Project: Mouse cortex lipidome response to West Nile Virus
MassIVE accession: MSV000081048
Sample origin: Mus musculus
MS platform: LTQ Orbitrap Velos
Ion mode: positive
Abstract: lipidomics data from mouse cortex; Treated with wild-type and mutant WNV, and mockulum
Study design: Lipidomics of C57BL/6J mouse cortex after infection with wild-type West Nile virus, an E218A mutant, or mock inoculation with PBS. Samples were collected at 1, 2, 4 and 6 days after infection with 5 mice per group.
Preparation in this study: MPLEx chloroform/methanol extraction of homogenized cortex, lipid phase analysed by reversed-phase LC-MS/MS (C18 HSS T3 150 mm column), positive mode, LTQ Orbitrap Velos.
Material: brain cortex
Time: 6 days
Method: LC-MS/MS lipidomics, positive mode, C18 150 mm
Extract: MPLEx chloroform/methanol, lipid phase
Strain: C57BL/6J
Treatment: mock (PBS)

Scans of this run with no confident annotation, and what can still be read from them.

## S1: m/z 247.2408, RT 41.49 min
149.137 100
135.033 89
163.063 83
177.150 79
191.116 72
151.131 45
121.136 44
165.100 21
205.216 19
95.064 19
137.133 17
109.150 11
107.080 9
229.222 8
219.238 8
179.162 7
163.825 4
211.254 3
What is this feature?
The ion is C18H31+. A better scan would help confirm this. Some main peaks are unassigned, so the spectrum may be mixed.

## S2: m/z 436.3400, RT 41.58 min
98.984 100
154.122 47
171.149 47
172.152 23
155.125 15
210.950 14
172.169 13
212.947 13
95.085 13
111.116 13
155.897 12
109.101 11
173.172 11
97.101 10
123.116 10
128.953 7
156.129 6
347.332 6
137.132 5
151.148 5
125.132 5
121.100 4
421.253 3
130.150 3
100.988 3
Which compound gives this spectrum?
Tentative composition C26H46NO4+. A better scan would help confirm this. Some main peaks are unassigned, so the spectrum may be mixed.

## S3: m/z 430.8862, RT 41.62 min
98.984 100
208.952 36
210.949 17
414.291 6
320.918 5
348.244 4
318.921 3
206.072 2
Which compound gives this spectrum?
Reads as inorganic or metal-containing ion. A better scan would help confirm this. (p = 0.78)

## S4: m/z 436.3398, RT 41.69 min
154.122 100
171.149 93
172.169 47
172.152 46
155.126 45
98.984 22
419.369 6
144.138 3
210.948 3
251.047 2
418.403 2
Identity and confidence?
Tentative composition C26H46NO4+. A better scan would help confirm this. Some main peaks are unassigned, so the spectrum may be mixed.

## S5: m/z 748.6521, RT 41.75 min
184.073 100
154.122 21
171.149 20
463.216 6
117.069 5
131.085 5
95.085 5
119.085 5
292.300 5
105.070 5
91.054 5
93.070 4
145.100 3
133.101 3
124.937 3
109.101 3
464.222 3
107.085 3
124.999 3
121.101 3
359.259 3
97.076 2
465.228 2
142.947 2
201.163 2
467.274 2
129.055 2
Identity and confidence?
Low-mass fragments fit 171.149 C9H19N2O+, 154.122 C9H16NO+, 131.085 C10H11+, 119.085 C9H11+, 117.069 C9H9+, 95.085 C7H11+. No confident formula. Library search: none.

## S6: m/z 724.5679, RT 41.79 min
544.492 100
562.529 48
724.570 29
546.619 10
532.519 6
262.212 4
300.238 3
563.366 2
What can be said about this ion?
A weak lead: HexCer 36:3;O2, C42H77NO8, [M+H]+. A better scan would help confirm this. (p = 0.60).
Peaks:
  544.492 C32H66NO5+
  724.570 C42H78NO8+ precursor

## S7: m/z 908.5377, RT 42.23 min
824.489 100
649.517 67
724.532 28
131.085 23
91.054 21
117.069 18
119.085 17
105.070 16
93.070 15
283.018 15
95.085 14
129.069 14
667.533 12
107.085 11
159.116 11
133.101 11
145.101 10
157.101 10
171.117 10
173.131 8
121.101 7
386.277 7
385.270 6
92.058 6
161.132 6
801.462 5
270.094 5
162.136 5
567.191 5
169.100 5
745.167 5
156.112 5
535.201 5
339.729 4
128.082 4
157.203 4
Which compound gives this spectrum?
Low-mass fragments fit 171.117 C13H15+, 161.132 C12H17+, 159.116 C12H15+, 157.101 C12H13+, 145.101 C11H13+, 133.101 C10H13+, 131.085 C10H11+, 129.069 C10H9+, 121.101 C9H13+, 119.085 C9H11+, 117.069 C9H9+, 107.085 C8H11+, 105.070 C8H9+, 95.085 C7H11+, 93.070 C7H9+, 91.054 C7H7+. No confident formula. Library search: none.

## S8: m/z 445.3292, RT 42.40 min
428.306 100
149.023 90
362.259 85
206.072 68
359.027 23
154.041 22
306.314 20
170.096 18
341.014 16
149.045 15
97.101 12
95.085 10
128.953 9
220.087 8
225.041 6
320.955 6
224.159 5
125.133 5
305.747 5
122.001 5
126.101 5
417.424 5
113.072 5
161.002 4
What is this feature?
Reads as siloxane background ion. A better scan would help confirm this. (p = 0.93)

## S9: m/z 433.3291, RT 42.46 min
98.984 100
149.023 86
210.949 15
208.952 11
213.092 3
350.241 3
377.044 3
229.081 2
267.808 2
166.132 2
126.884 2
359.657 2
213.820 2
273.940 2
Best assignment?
Tentative composition C27H45O4+. Some main peaks are unassigned, so the spectrum may be mixed.

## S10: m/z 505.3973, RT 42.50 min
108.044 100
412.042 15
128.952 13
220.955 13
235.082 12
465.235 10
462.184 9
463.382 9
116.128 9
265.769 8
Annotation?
Tentative composition C30H53N2O4+. A better scan would help confirm this. (p = 0.71).
Peaks:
  108.044 C6H6NO+

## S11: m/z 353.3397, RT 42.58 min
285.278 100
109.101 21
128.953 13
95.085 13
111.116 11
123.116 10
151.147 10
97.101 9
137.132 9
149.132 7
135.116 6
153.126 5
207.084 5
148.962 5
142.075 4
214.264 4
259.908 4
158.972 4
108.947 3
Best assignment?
C23H45O2+; most likely C23H44O2 as [M+H]+. No structure assigned. (p = 0.89).
Peaks:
  95.085 C7H11+
  97.101 C7H13+
  109.101 C8H13+
  111.116 C8H15+
  123.116 C9H15+
  135.116 C10H15+
  137.132 C10H17+
  149.132 C11H17+
  151.147 C11H19+
  285.278 C18H37O2+ loss of C5H8

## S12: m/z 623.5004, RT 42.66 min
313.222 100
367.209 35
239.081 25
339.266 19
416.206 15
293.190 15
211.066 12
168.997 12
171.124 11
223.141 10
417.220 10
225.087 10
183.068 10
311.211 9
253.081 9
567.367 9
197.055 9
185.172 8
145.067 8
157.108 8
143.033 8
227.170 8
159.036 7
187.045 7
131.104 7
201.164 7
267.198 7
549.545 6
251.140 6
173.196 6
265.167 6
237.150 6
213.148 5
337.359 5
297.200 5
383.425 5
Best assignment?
The ion is C41H67O4+. A better scan would help confirm this. Some main peaks are unassigned, so the spectrum may be mixed.

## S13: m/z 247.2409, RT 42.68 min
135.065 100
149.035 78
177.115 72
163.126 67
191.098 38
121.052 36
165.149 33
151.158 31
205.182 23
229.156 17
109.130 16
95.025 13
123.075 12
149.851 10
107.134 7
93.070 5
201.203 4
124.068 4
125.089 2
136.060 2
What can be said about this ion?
The ion is C18H31+. A better scan would help confirm this. Some main peaks are unassigned, so the spectrum may be mixed.

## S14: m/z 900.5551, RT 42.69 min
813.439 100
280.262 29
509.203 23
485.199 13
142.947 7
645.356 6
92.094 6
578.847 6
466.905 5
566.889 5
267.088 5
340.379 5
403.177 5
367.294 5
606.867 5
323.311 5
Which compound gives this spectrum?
The ion is C47H83NO13P+. This ion alone may not settle the call.

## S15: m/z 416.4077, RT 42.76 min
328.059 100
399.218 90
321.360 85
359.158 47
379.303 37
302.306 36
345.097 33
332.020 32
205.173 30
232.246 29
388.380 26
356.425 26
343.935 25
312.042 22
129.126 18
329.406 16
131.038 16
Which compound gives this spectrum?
Tentative composition C25H54NO3+.
